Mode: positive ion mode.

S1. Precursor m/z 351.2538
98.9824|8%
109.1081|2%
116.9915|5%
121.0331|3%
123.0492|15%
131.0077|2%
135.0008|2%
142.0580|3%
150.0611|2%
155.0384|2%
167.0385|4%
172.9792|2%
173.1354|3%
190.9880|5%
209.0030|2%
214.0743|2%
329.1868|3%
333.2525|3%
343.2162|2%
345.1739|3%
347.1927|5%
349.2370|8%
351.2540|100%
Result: Composition C19H36NaO4+; not identified further. This ion alone may not settle the call. Elutes at 6.6 min.

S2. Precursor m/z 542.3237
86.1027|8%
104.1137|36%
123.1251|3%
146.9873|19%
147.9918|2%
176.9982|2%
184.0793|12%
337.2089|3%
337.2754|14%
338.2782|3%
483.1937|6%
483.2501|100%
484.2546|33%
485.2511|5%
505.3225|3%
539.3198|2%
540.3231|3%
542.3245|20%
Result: Best ion formula, uncertain: C26H50NNaO7P+. Class: Glycerophospholipids. Elutes at 6.4 min.
Peaks:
  542.3245 C26H50NNaO7P+ (precursor)
  483.2501 C23H41NaO7P+

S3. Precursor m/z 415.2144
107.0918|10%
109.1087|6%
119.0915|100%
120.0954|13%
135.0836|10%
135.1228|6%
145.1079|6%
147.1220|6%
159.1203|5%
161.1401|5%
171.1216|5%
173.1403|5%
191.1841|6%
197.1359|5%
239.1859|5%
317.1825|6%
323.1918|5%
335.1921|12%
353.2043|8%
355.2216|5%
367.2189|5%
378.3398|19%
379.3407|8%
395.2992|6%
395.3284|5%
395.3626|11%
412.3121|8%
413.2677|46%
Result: Best ion formula, uncertain: C24H31O6+. A better scan would help confirm this. Some main peaks are unassigned, so the spectrum may be mixed. Elutes at 5.9 min.

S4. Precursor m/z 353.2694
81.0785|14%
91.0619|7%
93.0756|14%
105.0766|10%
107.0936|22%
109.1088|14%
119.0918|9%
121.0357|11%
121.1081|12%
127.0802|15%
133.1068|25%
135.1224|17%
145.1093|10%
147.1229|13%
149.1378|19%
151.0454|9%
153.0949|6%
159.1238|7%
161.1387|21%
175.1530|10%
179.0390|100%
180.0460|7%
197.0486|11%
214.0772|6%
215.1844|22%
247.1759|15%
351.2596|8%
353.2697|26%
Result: Best ion formula, uncertain: C21H37O4+. A better scan would help confirm this. Some main peaks are unassigned, so the spectrum may be mixed. Elutes at 6.4 min.

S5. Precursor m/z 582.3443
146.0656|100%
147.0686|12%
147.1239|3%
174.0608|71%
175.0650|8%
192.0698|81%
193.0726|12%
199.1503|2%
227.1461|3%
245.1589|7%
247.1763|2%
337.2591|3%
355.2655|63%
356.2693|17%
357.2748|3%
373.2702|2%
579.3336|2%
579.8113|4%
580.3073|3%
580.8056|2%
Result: Composition C34H48NO7+; not identified further. A better scan would help confirm this. Elutes at 6.3 min.

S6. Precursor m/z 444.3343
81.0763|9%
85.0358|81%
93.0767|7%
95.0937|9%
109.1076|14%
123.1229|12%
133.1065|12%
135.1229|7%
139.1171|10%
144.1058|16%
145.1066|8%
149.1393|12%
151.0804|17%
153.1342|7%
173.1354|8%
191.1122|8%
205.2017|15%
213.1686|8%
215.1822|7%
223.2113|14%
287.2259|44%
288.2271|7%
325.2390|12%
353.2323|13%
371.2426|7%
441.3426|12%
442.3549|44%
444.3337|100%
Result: Best ion formula, uncertain: C24H46NO6+. Elutes at 6.0 min.

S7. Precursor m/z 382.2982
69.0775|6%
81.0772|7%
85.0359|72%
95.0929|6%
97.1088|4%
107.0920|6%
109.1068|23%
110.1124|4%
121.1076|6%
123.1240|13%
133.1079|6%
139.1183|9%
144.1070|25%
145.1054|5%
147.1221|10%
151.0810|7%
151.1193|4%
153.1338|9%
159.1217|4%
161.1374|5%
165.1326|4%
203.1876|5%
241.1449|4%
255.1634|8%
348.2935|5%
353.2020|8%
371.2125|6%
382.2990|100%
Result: Best ion formula, uncertain: C22H40NO4+. A better scan would help confirm this. Elutes at 5.8 min.

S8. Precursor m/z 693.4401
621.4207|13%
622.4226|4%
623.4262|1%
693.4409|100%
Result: Likely formula C33H66O13 ([M+Na]+, ion C33H66NaO13+). This ion alone may not settle the call. Elutes at 6.0 min.

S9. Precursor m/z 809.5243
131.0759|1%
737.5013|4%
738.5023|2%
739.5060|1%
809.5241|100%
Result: Best ion formula, uncertain: C39H78NaO15+. This ion alone may not settle the call. Elutes at 6.6 min.
Peaks:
  809.5241 C39H78NaO15+ (precursor)
  737.5013 C36H74NaO13+

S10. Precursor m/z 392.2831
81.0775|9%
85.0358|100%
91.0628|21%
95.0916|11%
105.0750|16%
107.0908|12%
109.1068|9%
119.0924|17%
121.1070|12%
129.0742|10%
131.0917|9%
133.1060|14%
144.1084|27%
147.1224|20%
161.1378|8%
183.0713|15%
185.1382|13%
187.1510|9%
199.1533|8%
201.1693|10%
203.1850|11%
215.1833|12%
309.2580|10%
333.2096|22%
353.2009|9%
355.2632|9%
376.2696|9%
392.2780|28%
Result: Best ion formula, uncertain: C23H38NO4+. A better scan would help confirm this. Some main peaks are unassigned, so the spectrum may be mixed. Elutes at 6.0 min.

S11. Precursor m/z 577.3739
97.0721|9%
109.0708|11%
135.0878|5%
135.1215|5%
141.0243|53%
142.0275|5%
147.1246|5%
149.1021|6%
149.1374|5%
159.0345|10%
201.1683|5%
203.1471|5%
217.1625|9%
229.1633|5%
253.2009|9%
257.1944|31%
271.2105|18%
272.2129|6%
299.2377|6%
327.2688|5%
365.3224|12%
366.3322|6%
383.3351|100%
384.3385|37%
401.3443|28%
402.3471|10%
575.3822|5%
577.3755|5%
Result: Likely formula C33H52O8 ([M+H]+, ion C33H53O8+). Class: Steroids and steroid derivatives. Elutes at 6.6 min.
Peaks:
  577.3755 C33H53O8+ (precursor)
  401.3443 C27H45O2+
  383.3351 C27H43O+
  365.3224 C27H41+
  327.2688 C23H35O+
  299.2377 C21H31O+

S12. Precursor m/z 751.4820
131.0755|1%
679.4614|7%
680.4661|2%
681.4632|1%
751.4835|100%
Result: Best ion formula, uncertain: C36H72NaO14+. This ion alone may not settle the call. Elutes at 6.3 min.

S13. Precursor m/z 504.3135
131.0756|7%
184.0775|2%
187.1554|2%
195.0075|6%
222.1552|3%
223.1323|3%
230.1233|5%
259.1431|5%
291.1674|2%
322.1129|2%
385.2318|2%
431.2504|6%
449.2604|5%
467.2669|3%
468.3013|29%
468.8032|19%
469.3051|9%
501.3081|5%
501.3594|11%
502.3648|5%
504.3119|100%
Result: Best ion formula, uncertain: C25H47NO7P+. May be an in-source fragment. Elutes at 6.5 min.

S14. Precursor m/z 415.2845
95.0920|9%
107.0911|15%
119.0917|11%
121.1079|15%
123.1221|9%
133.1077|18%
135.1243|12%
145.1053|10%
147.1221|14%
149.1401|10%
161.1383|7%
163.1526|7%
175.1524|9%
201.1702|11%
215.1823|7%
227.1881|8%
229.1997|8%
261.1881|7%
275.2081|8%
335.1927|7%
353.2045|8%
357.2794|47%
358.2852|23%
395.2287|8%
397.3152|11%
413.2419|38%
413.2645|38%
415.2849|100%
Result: Composition C24H40NaO4+; not identified further. A better scan would help confirm this. Elutes at 6.2 min.

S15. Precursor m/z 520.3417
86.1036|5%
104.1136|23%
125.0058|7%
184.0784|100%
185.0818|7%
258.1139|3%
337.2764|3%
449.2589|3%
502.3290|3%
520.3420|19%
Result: Likely formula C26H50NO7P ([M+H]+, ion C26H51NO7P+). Class: Glycerophospholipids. Elutes at 6.4 min.
Peaks:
  520.3420 C26H51NO7P+ (precursor)
  184.0784 C12H10NO+

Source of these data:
Organism or sample type: Mus musculus
Instrument: impact
Preparation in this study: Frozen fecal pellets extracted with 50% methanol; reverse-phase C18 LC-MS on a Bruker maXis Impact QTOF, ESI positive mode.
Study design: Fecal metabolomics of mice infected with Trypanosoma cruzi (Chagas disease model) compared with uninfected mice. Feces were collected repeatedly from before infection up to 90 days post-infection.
Run details: latitude and longitude as deposited: 32.84 N, 117.26 W; treatment: Trypanosoma cruzi infection (CL+Luc); health: Chagas disease (infected); material: feces; extract: 50% methanol; method: LC-MS C18 positive ESI, maXis Impact; infection phase: post; time: day 10 post-infection
